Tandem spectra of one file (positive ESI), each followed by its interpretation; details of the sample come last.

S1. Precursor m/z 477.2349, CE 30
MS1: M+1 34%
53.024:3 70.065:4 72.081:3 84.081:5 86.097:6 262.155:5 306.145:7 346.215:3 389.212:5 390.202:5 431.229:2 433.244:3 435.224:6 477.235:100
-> Precursor loses C2H2O to 435.224, CH2O2 to 431.229. Low-mass fragments fit 86.097 C5H12N+, 84.081 C5H10N+, 72.081 C4H10N+, 70.065 C4H8N+. Tentative formulas, best first: C23H33N4O7+ (score 0.46, explains 89%). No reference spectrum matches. Eluted at 5.5 min.

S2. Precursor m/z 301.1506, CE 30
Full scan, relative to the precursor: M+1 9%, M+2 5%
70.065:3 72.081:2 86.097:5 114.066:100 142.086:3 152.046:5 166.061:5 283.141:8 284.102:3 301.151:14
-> Likely formula C12H20N4O5 ([M+H]+, ion C12H21N4O5+). A better scan would help confirm this. Eluted at 5.5 min.

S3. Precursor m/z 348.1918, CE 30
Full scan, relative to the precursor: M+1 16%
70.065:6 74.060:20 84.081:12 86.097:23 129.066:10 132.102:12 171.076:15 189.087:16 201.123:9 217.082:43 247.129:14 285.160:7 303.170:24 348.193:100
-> Precursor loses CH3NO to 303.170. Best ion formula, uncertain: C18H26N3O4+. This ion alone may not settle the call. Eluted at 5.5 min.

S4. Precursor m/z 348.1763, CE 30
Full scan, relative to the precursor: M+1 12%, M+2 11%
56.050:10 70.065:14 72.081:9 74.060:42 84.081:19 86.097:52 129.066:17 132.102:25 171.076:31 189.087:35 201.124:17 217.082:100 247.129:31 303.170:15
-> Main product ions: 217.082 C8H13N2O5+, 86.097 C5H12N+, 74.060 C3H8NO+. [M+H]+ of C14H25N3O7; a weak lead is Thr-Asp-Ile, CCC(C)C(NC(=O)C(CC(=O)O)NC(=O)C(N)C(C)O)C(=O)O or something close to it. Eluted at 5.6 min.
Candidates for C14H25N3O7 [M+H]+, with the chance of each: 15% Thr-Asp-Ile, CCC(C)C(NC(=O)C(CC(=O)O)NC(=O)C(N)C(C)O)C(=O)O; 10% Thr-Asp-Leu, CC(C)CC(NC(=O)C(CC(=O)O)NC(=O)C(N)C(C)O)C(=O)O; 75% other

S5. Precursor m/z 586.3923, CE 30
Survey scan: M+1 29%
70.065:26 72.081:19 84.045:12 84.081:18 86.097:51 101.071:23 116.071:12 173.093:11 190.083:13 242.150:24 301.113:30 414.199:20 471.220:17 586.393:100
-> Low-mass fragments fit 116.071 C5H10NO2+, 101.071 C4H9N2O+, 86.097 C5H12N+, 72.081 C4H10N+, 70.065 C4H8N+. No confident formula. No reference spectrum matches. Eluted at 5.6 min.

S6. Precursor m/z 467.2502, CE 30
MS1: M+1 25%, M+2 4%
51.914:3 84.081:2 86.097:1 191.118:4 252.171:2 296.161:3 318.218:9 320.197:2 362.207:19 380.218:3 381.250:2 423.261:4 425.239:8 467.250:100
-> Precursor loses C2H2O to 425.239, CO2 to 423.261, C3H2O3 to 381.250. Fragments: 425.239 C20H33N4O6+, 423.261 C21H35N4O5+, 362.207 C19H28N3O4+, 318.218 C18H28N3O2+. Likely formula C22H34N4O7 ([M+H]+, ion C22H35N4O7+). Likely class: Carboxylic acids and derivatives. Eluted at 5.6 min.
Candidates for C22H34N4O7 [M+H]+, with the chance of each: 30% CC(=O)NC(CCCCN=c1ccn(CCCCC(NC(C)=O)C(=O)O)c(C)c1O)C(=O)O; 70% other

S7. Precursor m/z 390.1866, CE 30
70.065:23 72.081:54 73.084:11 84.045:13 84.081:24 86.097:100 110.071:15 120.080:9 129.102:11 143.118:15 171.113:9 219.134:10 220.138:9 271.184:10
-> Best ion formula, uncertain: C16H28N3O8+. A better scan would help confirm this. The spectrum may be mixed. Eluted at 5.6 min.
Candidates for C16H27N3O8 [M+H]+, with the chance of each: 14% Leu-Glu-Glu, CC(C)CC(N)C(=O)NC(CCC(=O)O)C(=O)NC(CCC(=O)O)C(=O)O; 10% Ile-Glu-Glu, CCC(C)C(N)C(=O)NC(CCC(=O)O)C(=O)NC(CCC(=O)O)C(=O)O; 9% CC(C)CC(NC(=O)CCC(N)C(=O)O)C(=O)NC(CCC(=O)O)C(=O)O; 67% other

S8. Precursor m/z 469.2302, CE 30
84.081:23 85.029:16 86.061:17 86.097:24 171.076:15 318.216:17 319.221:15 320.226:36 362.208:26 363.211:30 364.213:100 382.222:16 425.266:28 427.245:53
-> Low-mass fragments fit 171.076 C7H11N2O3+, 86.097 C5H12N+, 86.061 C4H8NO+, 85.029 C4H5O2+, 84.081 C5H10N+. No confident formula. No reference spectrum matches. The spectrum may be mixed. Eluted at 5.6 min.

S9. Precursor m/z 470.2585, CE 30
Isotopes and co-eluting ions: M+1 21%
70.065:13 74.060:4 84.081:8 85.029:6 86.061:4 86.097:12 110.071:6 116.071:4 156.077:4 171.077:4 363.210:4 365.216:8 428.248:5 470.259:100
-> Precursor loses C2H2O to 428.248. Low-mass fragments fit 110.071 C5H8N3+, 86.097 C5H12N+, 85.029 C4H5O2+, 84.081 C5H10N+, 70.065 C4H8N+. Tentative formulas, best first: C19H37N5NaO7+ (score 0.11, explains 92%). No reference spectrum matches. Eluted at 5.6 min.

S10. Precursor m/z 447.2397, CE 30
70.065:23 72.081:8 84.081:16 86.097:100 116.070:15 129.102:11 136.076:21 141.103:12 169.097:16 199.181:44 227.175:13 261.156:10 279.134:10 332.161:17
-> Low-mass fragments fit 169.097 C8H13N2O2+, 136.076 C8H10NO+, 86.097 C5H12N+, 84.081 C5H10N+, 70.065 C4H8N+. No confident formula. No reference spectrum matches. Eluted at 5.6 min.

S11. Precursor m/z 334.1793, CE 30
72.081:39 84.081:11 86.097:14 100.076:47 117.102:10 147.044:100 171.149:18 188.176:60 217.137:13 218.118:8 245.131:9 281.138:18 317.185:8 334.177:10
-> Low-mass fragments fit 171.149 C9H19N2O+, 100.076 C5H10NO+, 86.097 C5H12N+, 84.081 C5H10N+, 72.081 C4H10N+. No confident formula. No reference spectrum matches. The spectrum may be mixed. Eluted at 5.6 min.

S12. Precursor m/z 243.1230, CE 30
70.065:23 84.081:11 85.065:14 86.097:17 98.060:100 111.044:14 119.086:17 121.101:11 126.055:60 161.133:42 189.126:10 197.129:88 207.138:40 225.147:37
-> Low-mass fragments fit 119.086 C9H11+, 111.044 C6H7O2+, 98.060 C5H8NO+, 86.097 C5H12N+, 70.065 C4H8N+. No confident formula. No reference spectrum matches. The spectrum may be mixed. Eluted at 5.6 min.

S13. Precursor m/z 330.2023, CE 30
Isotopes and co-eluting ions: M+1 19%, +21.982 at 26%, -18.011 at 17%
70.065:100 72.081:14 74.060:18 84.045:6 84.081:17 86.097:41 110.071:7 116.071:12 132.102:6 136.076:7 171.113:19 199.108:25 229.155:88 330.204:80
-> Likely formula C15H27N3O5 ([M+H]+, ion C15H28N3O5+). Likely class: Carboxylic acids and derivatives. Eluted at 5.6 min.
Candidates for C15H27N3O5 [M+H]+, with the chance of each: 18% Thr-Ile-Pro, CCC(C)C(NC(=O)C(N)C(C)O)C(=O)N1CCCC1C(=O)O; 4% Thr-Pro-Ile, CCC(C)C(NC(=O)C1CCCN1C(=O)C(N)C(C)O)C(=O)O; 78% other

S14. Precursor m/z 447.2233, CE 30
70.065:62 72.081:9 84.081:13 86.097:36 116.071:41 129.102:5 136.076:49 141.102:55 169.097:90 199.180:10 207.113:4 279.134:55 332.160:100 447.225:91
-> Likely formula C22H30N4O6 ([M+H]+, ion C22H31N4O6+). The spectrum may be mixed. Eluted at 5.6 min.
Candidates for C22H30N4O6 [M+H]+, with the chance of each: 8% CC(NC(=O)C1CCCN1)C(=O)NC(Cc1ccc(O)cc1)C(=O)N1CCCC1C(=O)O (in silico); 7% CC(N)C(=O)N1CCCC1C(=O)NC(Cc1ccc(O)cc1)C(=O)N1CCCC1C(=O)O (in silico); 85% other

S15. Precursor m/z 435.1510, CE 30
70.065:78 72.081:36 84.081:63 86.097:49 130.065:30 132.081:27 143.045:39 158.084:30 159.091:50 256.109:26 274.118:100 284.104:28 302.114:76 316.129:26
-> [M+H]+ of C19H22N4O8; a weak lead is NC(CC(=O)O)C(=O)NC(Cc1c[nH]c2ccccc12)C(=O)NC(CC(=O)O)C(=O)O or something close to it. Likely class: Polypeptides. A better scan would help confirm this. Eluted at 5.7 min.
Candidates for C19H22N4O8 [M+H]+, with the chance of each: 55% NC(CC(=O)O)C(=O)NC(Cc1c[nH]c2ccccc12)C(=O)NC(CC(=O)O)C(=O)O; 45% other

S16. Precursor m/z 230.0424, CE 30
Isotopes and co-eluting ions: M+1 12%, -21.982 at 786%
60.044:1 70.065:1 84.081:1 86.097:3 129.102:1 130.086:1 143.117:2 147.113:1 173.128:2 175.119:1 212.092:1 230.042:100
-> The ion is C10H9NNaO4+. This ion alone may not settle the call. Eluted at 5.7 min.

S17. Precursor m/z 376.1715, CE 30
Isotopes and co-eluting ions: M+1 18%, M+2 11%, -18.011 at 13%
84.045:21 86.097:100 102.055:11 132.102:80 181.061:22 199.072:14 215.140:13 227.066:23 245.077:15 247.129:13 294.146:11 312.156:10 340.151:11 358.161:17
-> Precursor loses H2O to 358.161, 2 H2O to 340.151, CH2O2 + H2O to 312.156, C5H7NO3 to 247.129. [M+H]+ of C15H25N3O8; a weak lead is Glu-Asp-Ile, CCC(C)C(NC(=O)C(CC(=O)O)NC(=O)C(N)CCC(=O)O)C(=O)O or something close to it. Likely class: Polypeptides. Eluted at 5.7 min.
Candidates for C15H25N3O8 [M+H]+, with the chance of each: 28% Glu-Asp-Ile, CCC(C)C(NC(=O)C(CC(=O)O)NC(=O)C(N)CCC(=O)O)C(=O)O; 5% Glu-Asp-Leu, CC(C)CC(NC(=O)C(CC(=O)O)NC(=O)C(N)CCC(=O)O)C(=O)O; 67% other

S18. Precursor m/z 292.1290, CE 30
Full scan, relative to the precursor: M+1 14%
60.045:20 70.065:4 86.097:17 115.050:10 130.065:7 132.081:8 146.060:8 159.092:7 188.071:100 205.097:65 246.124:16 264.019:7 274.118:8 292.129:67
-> Precursor loses CH2O2 to 246.124. Likely NC(CO)C(=O)NC(Cc1c[nH]c2ccccc12)C(=O)O or a close isomer (C14H17N3O4, [M+H]+). Likely class: Carboxylic acids and derivatives. Eluted at 5.7 min.
Candidates for C14H17N3O4 [M+H]+, with the chance of each: 72% NC(CO)C(=O)NC(Cc1c[nH]c2ccccc12)C(=O)O; 28% other

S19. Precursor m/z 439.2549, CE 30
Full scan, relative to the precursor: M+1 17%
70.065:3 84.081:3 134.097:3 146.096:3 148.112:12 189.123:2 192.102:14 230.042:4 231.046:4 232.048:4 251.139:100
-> Tentative formulas, best first: C21H35N4O6+ (score 0.55, explains 81%). The first would be C21H34N4O6 as [M+H]+. Under C21H35N4O6+: peaks explained: 251.139 C13H19N2O3+, 192.102 C11H14NO2+, 148.112 C10H14N+. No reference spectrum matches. Eluted at 5.7 min.

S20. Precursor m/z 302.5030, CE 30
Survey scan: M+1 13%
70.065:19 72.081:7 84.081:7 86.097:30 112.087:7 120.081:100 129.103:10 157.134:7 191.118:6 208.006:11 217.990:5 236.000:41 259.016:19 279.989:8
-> Low-mass fragments fit 86.097 C5H12N+, 84.081 C5H10N+, 72.081 C4H10N+, 70.065 C4H8N+. No confident formula. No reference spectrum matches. Eluted at 5.7 min.

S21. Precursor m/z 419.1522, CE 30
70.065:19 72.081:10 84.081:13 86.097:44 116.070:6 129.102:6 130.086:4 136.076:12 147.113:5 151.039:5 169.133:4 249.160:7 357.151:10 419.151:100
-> Low-mass fragments fit 136.076 C8H10NO+, 86.097 C5H12N+, 84.081 C5H10N+, 72.081 C4H10N+, 70.065 C4H8N+. Tentative formulas, best first: C14H23N6O9+ (score 0.22, explains 71%). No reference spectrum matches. Eluted at 5.7 min.

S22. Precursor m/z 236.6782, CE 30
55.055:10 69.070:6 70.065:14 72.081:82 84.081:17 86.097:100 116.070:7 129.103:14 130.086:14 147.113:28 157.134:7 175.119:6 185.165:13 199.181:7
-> No confident formula. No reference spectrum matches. Eluted at 5.7 min.

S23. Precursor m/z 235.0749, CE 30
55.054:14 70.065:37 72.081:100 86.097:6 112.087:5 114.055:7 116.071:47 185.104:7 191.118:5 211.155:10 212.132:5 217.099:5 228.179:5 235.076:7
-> Low-mass fragments fit 116.071 C5H10NO2+, 114.055 C5H8NO2+, 72.081 C4H10N+, 70.065 C4H8N+, 55.054 C4H7+. Tentative formulas, best first: C8H15N2O4S+ (score 0.78, explains 60%). The first would be C8H14N2O4S as [M+H]+. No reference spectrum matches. Eluted at 5.7 min.

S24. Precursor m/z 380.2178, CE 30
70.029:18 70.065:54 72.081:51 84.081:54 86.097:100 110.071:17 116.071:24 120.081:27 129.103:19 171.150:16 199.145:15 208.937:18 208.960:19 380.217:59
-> [M+H]+ of C19H29N3O5; a weak lead is Val-Val-Tyr, CC(C)C(N)C(=O)NC(C(=O)NC(Cc1ccc(O)cc1)C(=O)O)C(C)C or something close to it. Likely class: Polypeptides. A better scan would help confirm this. Eluted at 5.7 min.
Candidates for C19H29N3O5 [M+H]+, with the chance of each: 56% Val-Val-Tyr, CC(C)C(N)C(=O)NC(C(=O)NC(Cc1ccc(O)cc1)C(=O)O)C(C)C; 44% other

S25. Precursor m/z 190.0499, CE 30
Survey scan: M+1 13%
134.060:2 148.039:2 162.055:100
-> Precursor loses CO to 162.055. Likely formula C10H7NO3 ([M+H]+, ion C10H8NO3+). Eluted at 5.7 min.
Candidates for C10H7NO3 [M+H]+, with the chance of each: 36% Kynurenic acid, O=C(O)c1cc(=O)c2ccccc2[nH]1; 11% 8-hydroxy-2-quinolinecarboxylic acid, O=C(O)c1ccc2cccc(O)c2n1; 53% other

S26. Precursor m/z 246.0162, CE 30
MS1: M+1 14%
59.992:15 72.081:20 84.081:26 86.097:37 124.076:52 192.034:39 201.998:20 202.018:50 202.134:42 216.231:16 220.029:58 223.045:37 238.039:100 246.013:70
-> No confident formula. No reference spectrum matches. Eluted at 5.7 min.

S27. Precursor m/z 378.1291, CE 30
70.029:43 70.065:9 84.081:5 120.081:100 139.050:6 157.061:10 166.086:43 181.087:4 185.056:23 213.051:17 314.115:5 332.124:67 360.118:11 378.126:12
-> Precursor loses H2O to 360.118, CH2O2 to 332.124. Fragments: 332.124 C16H18N3O5+, 166.086 C9H12NO2+, 120.081 C8H10N+, 70.029 C3H4NO+. [M+H-H2O]+ of C17H21N3O8; a weak lead is Asp-Asp-Phe, NC(CC(=O)O)C(=O)NC(CC(=O)O)C(=O)NC(Cc1ccccc1)C(=O)O or something close to it. Eluted at 5.7 min.
Candidates for C17H21N3O8 [M+H-H2O]+, with the chance of each: 33% Asp-Asp-Phe, NC(CC(=O)O)C(=O)NC(CC(=O)O)C(=O)NC(Cc1ccccc1)C(=O)O; 67% other

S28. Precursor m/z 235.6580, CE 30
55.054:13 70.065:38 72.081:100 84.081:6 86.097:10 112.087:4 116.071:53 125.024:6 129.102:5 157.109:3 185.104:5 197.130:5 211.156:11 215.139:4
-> No confident formula. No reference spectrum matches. Eluted at 5.7 min.

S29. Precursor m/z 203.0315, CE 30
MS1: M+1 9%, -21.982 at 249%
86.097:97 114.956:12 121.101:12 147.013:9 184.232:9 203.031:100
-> No confident formula. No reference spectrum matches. Eluted at 5.8 min.

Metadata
Mass spectrometer: Thermo Q Exactive Orbitrap
Run details: run type: pooled QC; chromatography: Reversed phase; Thermo Hypersil GOLD aQ (100 x 2.1mm,1.9um); material: Feces
Project: An anaerobic pathogen operates oxidative metabolism to colonize the inflamed intestine
